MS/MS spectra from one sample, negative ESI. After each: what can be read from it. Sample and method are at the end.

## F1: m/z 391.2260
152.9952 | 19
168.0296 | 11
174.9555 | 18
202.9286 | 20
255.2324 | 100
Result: Assigned ions: 255.2324 C16H31O2-, 152.9952 C3H6O5P-. Best ion formula, uncertain: C19H36O6P-. The spectrum may be mixed. tR 1439 s. Energy setting: 25.
Ranked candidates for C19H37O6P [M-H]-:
CPA(16:0/0:0), CCCCCCCCCCCCCCCC(=O)OCC1COP(=O)(O)O1 41%
not listed 59%

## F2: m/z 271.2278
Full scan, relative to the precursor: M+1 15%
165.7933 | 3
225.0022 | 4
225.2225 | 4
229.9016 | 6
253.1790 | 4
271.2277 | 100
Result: The ion is C16H31O3-. A better scan would help confirm this. tR 1439 s. Energy setting: 25.

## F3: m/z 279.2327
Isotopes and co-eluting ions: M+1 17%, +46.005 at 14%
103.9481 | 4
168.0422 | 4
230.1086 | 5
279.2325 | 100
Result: Best ion formula, uncertain: C18H31O2-. Possibly formed in the source. tR 1439 s. Energy setting: 25.

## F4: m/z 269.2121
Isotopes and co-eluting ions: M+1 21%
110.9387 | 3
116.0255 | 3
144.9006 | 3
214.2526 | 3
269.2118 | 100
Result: Best ion formula, uncertain: C16H29O3-. A better scan would help confirm this. tR 1439 s. Energy setting: 25.

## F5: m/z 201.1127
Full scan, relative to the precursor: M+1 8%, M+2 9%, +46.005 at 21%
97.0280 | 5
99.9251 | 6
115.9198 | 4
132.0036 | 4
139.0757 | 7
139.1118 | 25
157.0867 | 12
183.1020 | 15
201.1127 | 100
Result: Likely formula C10H18O4 ([M-H]-, ion C10H17O4-). A better scan would help confirm this. tR 1439 s. Energy setting: 25.
Ranked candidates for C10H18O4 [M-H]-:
Sebacic acid, O=C(O)CCCCCCCCC(=O)O 27%
not listed 73%

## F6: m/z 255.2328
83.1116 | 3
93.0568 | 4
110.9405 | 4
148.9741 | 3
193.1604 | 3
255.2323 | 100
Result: Best ion formula, uncertain: C16H31O2-. Possibly formed in the source. The spectrum may be mixed. tR 1440 s. Energy setting: 25.

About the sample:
MS platform: Thermo Q Exactive Plus Orbitrap
Sample metadata: run type: pooled QC; method: negative mode, reversed phase C18; material: Liver; chromatography: Reversed phase; ACQUITY UPLC CSH C18 (100 x 2.1mm,1.7um)
Title: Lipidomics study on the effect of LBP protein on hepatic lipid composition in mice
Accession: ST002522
